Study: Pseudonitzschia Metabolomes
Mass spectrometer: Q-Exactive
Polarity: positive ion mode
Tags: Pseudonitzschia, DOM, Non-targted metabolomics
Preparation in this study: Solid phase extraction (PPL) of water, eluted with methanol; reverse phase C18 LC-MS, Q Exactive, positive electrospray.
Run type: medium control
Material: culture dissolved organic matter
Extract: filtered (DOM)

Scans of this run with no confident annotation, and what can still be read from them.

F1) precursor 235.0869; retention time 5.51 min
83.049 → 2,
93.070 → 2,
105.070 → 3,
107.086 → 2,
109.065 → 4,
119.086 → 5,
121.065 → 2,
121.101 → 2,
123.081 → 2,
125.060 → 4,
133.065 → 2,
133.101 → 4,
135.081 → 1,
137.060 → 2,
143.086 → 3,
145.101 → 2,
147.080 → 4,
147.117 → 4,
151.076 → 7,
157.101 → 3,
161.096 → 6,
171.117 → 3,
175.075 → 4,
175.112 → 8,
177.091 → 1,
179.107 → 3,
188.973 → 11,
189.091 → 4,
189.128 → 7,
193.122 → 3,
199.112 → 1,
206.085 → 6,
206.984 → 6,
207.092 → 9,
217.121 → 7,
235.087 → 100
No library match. Formula: undetermined. Fragments with one fitting formula: 171.117 C13H15+, 157.101 C12H13+, 147.117 C11H15+, 145.101 C11H13+, 143.086 C11H11+, 135.081 C9H11O+, 133.101 C10H13+, 123.081 C8H11O+, 121.101 C9H13+, 119.086 C9H11+, 107.086 C8H11+, 105.070 C8H9+, 93.070 C7H9+, 83.049 C5H7O+.

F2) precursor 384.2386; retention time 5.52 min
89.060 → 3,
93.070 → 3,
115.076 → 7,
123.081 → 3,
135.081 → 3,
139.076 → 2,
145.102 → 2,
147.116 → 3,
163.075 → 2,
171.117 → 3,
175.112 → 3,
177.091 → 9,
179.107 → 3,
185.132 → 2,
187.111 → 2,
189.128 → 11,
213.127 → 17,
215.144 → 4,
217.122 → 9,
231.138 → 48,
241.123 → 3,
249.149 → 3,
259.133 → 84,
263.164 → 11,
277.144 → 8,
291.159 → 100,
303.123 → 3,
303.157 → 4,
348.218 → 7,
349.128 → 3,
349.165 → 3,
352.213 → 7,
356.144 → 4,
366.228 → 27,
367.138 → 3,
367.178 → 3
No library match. Formula: undetermined. Fragments with one fitting formula: 115.076 C6H11O2+.

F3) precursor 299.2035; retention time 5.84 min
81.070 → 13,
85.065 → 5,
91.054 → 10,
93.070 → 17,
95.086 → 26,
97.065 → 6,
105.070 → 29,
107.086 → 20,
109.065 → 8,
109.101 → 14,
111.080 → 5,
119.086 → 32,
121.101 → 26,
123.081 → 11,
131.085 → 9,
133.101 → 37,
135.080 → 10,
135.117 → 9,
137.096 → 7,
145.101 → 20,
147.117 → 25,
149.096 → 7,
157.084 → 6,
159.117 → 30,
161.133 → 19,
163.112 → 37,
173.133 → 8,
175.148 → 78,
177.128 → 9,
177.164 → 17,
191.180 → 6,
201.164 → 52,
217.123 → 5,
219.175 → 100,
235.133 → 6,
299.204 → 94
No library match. Formula: undetermined. Fragments with one fitting formula: 137.096 C9H13O+, 135.117 C10H15+, 123.081 C8H11O+, 121.101 C9H13+, 111.080 C7H11O+, 109.101 C8H13+, 109.065 C7H9O+, 107.086 C8H11+, 97.065 C6H9O+, 95.086 C7H11+, 93.070 C7H9+, 91.054 C7H7+, 85.065 C5H9O+, 81.070 C6H9+.

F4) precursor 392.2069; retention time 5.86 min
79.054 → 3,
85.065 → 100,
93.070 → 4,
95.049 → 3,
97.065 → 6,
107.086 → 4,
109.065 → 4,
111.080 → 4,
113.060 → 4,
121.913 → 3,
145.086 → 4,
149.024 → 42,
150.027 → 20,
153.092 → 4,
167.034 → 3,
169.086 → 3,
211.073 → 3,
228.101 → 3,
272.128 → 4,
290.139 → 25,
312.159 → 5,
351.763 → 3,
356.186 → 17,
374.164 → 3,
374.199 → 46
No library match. Formula: undetermined. Fragments with one fitting formula: 97.065 C6H9O+, 85.065 C5H9O+.

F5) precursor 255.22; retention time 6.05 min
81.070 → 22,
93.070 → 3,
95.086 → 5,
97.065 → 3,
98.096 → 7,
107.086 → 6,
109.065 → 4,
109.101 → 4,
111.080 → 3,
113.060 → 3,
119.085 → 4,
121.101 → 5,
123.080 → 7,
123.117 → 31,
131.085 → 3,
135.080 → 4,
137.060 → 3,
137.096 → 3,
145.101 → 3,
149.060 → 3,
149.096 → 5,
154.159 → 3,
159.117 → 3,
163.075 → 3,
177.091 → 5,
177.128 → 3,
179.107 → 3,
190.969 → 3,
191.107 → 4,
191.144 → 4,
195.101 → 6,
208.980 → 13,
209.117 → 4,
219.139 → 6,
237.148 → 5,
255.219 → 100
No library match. Formula: undetermined. Fragments with one fitting formula: 154.159 C10H20N+.

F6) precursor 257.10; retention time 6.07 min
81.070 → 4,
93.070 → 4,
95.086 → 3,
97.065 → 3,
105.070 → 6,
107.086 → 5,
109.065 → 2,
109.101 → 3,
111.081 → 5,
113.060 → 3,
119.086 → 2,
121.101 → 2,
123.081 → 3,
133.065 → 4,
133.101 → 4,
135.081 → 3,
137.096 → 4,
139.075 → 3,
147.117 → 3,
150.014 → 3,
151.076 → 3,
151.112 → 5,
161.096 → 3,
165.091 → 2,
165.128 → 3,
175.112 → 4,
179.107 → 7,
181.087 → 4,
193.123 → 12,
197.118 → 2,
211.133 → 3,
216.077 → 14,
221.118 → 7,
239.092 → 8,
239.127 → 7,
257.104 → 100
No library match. Formula: undetermined. Fragments with one fitting formula: 137.096 C9H13O+, 133.101 C10H13+, 119.086 C9H11+, 113.060 C6H9O2+, 111.081 C7H11O+, 107.086 C8H11+, 105.070 C8H9+, 97.065 C6H9O+, 95.086 C7H11+, 93.070 C7H9+, 81.070 C6H9+.

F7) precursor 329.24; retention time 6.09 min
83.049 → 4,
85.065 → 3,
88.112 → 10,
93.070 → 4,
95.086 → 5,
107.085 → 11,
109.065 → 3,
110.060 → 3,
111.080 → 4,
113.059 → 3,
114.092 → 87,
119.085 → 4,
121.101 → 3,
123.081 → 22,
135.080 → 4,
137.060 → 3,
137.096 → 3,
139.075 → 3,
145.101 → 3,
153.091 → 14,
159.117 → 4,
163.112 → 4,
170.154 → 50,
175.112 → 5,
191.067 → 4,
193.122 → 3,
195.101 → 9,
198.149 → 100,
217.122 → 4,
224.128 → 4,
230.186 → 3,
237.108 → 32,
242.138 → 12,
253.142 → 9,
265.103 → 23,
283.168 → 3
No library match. Formula: undetermined. Fragments with one fitting formula: 123.081 C8H11O+, 114.092 C6H12NO+, 107.085 C8H11+, 88.112 C5H14N+.

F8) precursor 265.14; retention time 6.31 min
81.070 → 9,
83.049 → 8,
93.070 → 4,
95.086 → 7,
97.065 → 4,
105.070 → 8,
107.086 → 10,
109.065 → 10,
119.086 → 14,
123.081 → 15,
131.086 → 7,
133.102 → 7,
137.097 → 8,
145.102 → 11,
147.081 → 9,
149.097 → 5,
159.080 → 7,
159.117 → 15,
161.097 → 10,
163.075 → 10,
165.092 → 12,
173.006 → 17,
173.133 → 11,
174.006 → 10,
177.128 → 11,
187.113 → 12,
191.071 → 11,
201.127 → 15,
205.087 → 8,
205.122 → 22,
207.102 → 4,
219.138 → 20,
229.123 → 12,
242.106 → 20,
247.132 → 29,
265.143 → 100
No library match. Formula: undetermined. Fragments with one fitting formula: 137.097 C9H13O+, 123.081 C8H11O+, 109.065 C7H9O+, 107.086 C8H11+, 97.065 C6H9O+, 95.086 C7H11+, 93.070 C7H9+, 83.049 C5H7O+, 81.070 C6H9+.

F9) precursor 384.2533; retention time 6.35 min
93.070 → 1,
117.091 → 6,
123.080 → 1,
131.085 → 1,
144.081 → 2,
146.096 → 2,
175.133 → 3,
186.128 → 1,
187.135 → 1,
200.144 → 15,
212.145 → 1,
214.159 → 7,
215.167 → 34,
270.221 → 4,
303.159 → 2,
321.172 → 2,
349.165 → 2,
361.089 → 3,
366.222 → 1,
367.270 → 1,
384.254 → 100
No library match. Formula: undetermined. Fragments with one fitting formula: 146.096 C10H12N+, 144.081 C10H10N+, 117.091 C6H13O2+.

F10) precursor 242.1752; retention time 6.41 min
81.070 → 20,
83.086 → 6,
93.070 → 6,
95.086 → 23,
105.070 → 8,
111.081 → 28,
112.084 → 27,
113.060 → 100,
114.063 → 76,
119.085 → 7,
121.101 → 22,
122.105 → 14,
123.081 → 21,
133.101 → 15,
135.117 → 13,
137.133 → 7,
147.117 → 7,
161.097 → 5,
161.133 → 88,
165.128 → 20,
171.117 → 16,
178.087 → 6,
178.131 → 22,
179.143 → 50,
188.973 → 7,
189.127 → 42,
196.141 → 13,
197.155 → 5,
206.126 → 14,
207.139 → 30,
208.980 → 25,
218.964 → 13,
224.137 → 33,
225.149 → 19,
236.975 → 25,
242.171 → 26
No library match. Formula: undetermined. Fragments with one fitting formula: 165.128 C11H17O+, 137.133 C10H17+, 135.117 C10H15+, 123.081 C8H11O+, 121.101 C9H13+, 113.060 C6H9O2+, 111.081 C7H11O+, 95.086 C7H11+, 93.070 C7H9+, 83.086 C6H11+, 81.070 C6H9+.

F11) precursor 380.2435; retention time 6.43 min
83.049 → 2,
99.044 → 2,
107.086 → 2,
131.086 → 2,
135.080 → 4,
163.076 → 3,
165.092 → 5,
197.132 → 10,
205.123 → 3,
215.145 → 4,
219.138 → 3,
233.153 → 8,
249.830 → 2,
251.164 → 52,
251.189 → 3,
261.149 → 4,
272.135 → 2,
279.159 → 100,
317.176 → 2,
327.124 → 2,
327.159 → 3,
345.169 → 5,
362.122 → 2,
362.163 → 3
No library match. Formula: undetermined.

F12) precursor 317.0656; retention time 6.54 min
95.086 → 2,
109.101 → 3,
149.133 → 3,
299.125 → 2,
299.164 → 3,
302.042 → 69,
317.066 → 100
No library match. Formula: undetermined.

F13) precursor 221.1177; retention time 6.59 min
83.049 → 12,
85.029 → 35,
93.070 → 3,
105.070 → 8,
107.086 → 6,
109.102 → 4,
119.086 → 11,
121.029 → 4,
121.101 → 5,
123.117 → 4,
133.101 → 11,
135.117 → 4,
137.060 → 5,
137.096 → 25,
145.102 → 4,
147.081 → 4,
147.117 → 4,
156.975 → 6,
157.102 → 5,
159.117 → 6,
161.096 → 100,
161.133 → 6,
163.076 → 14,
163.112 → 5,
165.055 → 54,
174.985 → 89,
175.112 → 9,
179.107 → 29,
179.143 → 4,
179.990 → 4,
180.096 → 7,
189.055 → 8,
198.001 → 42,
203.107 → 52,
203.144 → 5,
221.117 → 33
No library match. Formula: undetermined. Fragments with one fitting formula: 163.112 C11H15O+, 161.133 C12H17+, 159.117 C12H15+, 137.096 C9H13O+, 133.101 C10H13+, 119.086 C9H11+, 107.086 C8H11+, 105.070 C8H9+, 85.029 C4H5O2+, 83.049 C5H7O+.

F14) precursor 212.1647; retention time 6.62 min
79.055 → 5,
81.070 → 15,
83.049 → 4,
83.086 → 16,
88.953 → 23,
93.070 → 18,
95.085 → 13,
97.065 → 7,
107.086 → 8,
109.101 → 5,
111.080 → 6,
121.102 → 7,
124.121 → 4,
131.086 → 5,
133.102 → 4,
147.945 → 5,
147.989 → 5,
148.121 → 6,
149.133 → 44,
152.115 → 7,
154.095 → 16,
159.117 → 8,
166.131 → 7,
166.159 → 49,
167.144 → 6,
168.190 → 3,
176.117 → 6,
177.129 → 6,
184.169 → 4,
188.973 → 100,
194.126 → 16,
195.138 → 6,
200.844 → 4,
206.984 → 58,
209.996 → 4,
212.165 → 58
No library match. Formula: undetermined. Fragments with one fitting formula: 167.144 C11H19O+, 166.159 C11H20N+, 149.133 C11H17+, 121.102 C9H13+, 107.086 C8H11+, 95.085 C7H11+, 93.070 C7H9+, 83.086 C6H11+, 81.070 C6H9+, 79.055 C6H7+.

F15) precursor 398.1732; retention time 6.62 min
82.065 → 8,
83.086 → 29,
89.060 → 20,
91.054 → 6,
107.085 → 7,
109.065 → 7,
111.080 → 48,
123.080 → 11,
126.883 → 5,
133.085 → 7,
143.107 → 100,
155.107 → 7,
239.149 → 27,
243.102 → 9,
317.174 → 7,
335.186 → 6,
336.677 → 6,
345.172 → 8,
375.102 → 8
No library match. Formula: undetermined. Fragments with one fitting formula: 155.107 C9H15O2+, 143.107 C8H15O2+, 123.080 C8H11O+, 111.080 C7H11O+, 109.065 C7H9O+, 107.085 C8H11+, 91.054 C7H7+, 89.060 C4H9O2+, 83.086 C6H11+, 82.065 C5H8N+. Often a marker: 89.060 (polyethylene glycol unit); isomers are possible.

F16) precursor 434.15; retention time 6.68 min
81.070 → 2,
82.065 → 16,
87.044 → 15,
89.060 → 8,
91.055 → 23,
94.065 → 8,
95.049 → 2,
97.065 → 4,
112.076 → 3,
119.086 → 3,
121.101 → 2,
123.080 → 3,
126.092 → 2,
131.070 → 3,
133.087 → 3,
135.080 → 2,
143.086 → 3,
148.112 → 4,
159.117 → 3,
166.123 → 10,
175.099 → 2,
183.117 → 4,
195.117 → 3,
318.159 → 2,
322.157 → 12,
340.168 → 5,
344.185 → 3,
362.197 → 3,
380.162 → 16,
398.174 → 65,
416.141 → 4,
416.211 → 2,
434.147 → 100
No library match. Formula: undetermined. Fragments with one fitting formula: 166.123 C10H16NO+, 148.112 C10H14N+, 97.065 C6H9O+, 94.065 C6H8N+, 91.055 C7H7+, 89.060 C4H9O2+, 87.044 C4H7O2+, 82.065 C5H8N+. Often a marker: 91.055 (benzyl or tropylium); isomers are possible.
